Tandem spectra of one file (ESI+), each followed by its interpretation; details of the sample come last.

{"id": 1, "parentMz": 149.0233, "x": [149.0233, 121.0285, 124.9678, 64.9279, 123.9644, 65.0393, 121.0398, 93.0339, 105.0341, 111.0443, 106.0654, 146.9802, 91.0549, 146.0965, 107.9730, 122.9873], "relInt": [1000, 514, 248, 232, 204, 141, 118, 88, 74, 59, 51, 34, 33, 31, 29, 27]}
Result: The ion is C8H5O3+. Retention time: 10.4 min. Energy setting: 50.

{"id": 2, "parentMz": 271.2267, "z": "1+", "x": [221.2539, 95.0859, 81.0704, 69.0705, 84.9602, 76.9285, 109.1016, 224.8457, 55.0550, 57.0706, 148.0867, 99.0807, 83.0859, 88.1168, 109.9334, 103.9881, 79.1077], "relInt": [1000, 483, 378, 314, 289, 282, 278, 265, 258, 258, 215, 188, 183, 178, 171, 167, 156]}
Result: Tentative composition C16H31O3+. The call may need more than this one scan. Much of the strong signal is not assigned to this ion. Retention time: 10.4 min. Energy setting: 50.

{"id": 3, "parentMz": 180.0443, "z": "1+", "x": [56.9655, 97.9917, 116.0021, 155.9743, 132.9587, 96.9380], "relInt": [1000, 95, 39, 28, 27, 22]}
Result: Probably not a sample metabolite as such: calcium adduct ion, CaC6H10N3O+. Retention time: 10.6 min. Energy setting: 50.

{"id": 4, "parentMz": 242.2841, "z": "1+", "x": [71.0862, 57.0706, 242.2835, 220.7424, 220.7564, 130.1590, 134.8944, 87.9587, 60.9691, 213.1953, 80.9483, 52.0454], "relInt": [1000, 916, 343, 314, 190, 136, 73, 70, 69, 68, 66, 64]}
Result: Tentative composition C16H36N+. A better scan would help confirm this. Retention time: 10.5 min. Energy setting: 50.
Structure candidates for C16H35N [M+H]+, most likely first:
Hexadecylamine, CCCCCCCCCCCCCCCCN: 13%
something else: 87%
Fragment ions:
57.0706 C4H9+ loss of C12H27N
71.0862 C5H11+ loss of C11H25N
130.1590 C8H20N+ loss of C8H16
242.2835 C16H36N+ precursor

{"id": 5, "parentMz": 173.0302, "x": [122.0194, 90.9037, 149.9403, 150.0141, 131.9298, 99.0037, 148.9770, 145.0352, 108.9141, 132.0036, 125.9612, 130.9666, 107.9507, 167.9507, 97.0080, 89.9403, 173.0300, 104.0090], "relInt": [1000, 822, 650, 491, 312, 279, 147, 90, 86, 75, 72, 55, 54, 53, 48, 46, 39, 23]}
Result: Likely inorganic or metal-containing ion. Retention time: 10.4 min. Energy setting: 50.

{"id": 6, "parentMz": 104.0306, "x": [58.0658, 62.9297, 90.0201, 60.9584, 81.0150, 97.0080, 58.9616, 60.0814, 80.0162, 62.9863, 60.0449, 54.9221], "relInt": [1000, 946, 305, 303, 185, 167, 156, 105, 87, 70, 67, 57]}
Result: Formula: undetermined. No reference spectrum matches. Retention time: 10.3 min. Energy setting: 50.

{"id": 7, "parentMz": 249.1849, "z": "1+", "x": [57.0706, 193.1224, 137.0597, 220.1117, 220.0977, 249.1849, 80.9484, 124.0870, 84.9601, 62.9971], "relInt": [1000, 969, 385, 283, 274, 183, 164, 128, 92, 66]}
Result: [M+H]+ of C16H24O2, probably 3',5'-Bis(tert-butyl)-4'-hydroxyacetophenone, CC(=O)c1cc(C(C)(C)C)c(O)c(C(C)(C)C)c1. Retention time: 10.5 min. Energy setting: 50.
Structure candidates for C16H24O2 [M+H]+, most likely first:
3',5'-Bis(tert-butyl)-4'-hydroxyacetophenone, CC(=O)c1cc(C(C)(C)C)c(O)c(C(C)(C)C)c1: 73%
1-(3,5-ditert-butyl-2-hydroxyphenyl)ethanone, CC(=O)c1cc(C(C)(C)C)cc(C(C)(C)C)c1O: 3%
7-tert-butyl-2,2,8-trimethyl-3,4-dihydrochromen-6-ol, Cc1c2c(cc(O)c1C(C)(C)C)CCC(C)(C)O2: 3%
something else: 21%
Fragment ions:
57.0706 C4H9+ (piece *C(C)(C)C)
137.0597 C8H9O2+ loss of C8H16
193.1224 C12H17O2+ (piece *c1cc(C(C)=O)cc(C(C)(C)C)c1O)
249.1849 C16H25O2+ precursor

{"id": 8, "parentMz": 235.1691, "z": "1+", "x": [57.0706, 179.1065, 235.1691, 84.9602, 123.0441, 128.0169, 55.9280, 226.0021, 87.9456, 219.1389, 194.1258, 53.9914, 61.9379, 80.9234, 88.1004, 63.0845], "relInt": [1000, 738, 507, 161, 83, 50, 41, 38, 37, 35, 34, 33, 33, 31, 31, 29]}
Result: [M+H]+ of C15H22O2, probably 3,5-Ditert-butyl-4-hydroxybenzaldehyde, CC(C)(C)c1cc(C=O)cc(C(C)(C)C)c1O. Retention time: 10.5 min. Energy setting: 50.
Structure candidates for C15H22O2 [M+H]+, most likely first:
3,5-Ditert-butyl-4-hydroxybenzaldehyde, CC(C)(C)c1cc(C=O)cc(C(C)(C)C)c1O: 86%
3,5-Di-tert-butylsalicylaldehyde, CC(C)(C)c1cc(C=O)c(O)c(C(C)(C)C)c1: 6%
something else: 8%
Fragment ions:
57.0706 C4H9+ (piece *C(C)(C)C)
123.0441 C7H7O2+ loss of C8H16
179.1065 C11H15O2+ (piece *c1cc(C=O)cc(C(C)(C)C)c1O)
235.1691 C15H23O2+ precursor

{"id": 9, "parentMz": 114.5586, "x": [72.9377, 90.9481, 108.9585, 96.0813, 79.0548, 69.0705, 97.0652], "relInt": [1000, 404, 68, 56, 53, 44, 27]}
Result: Formula: undetermined. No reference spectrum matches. The spectrum may be mixed. Retention time: 10.4 min. Energy setting: 50.

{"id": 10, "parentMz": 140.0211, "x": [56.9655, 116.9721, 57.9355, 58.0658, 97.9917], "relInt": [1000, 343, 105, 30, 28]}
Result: Likely inorganic or metal-containing ion. Retention time: 10.6 min. Energy setting: 50.

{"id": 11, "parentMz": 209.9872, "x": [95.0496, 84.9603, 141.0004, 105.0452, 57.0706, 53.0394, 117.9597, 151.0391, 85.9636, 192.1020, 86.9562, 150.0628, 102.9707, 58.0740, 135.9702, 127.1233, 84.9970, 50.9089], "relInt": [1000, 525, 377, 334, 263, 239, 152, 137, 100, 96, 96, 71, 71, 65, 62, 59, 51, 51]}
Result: Formula: undetermined. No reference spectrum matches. Retention time: 10.4 min. Energy setting: 50.

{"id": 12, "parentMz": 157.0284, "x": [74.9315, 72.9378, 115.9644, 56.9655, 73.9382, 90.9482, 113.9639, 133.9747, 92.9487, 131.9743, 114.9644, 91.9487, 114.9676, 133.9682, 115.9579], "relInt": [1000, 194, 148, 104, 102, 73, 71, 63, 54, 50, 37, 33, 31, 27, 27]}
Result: Likely inorganic or metal-containing ion. The spectrum may be mixed. Retention time: 10.4 min. Energy setting: 50.

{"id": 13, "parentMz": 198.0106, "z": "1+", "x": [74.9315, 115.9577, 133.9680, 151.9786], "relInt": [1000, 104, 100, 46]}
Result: Likely inorganic or metal-containing ion. Retention time: 10.5 min. Energy setting: 50.

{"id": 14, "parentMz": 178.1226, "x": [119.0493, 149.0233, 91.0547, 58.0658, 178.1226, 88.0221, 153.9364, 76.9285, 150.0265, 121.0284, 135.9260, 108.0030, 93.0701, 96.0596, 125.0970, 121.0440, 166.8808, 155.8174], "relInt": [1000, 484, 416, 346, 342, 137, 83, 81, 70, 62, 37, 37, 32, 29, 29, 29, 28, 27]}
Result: Ion C11H16NO+, likely [M]+ of C11H16NO; structure open. Retention time: 10.5 min. Energy setting: 50.
Structure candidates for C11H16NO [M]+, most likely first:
(2-formylphenyl)methyl-trimethylazanium, C[N+](C)(C)Cc1ccccc1C=O: 30%
(3-formylphenyl)methyl-trimethylazanium, C[N+](C)(C)Cc1cccc(C=O)c1: 25%
trimethyl(phenacyl)azanium, C[N+](C)(C)CC(=O)c1ccccc1: 9%
something else: 36%
Fragment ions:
58.0658 C3H8N+ loss of C8H8O
91.0547 C7H7+ loss of C4H9NO
119.0493 C8H7O+ loss of C3H9N
178.1226 C11H16NO+ precursor

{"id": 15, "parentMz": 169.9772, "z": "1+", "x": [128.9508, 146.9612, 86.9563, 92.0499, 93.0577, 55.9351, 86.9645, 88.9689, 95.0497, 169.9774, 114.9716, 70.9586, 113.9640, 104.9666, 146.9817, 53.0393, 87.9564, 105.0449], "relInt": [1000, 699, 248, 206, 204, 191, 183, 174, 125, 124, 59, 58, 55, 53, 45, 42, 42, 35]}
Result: Likely inorganic or metal-containing ion. Retention time: 10.5 min. Energy setting: 50.

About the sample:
Acquired on: Thermo Q Exactive HF hybrid Orbitrap
Study design: Particulate metabolites were measured in surface seawater near the Hawaiian coast during a volcanic eruption. Stations differ in impact from lava-driven upwelling, with one station inside a phytoplankton bloom and another oligotrophic. The study asks how community metabolism differs between them.
Sample: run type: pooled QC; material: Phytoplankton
Data set: Kīlauea lava fuels phytoplankton bloom in the North Pacific Ocean - study of particulate metabolites
Accession: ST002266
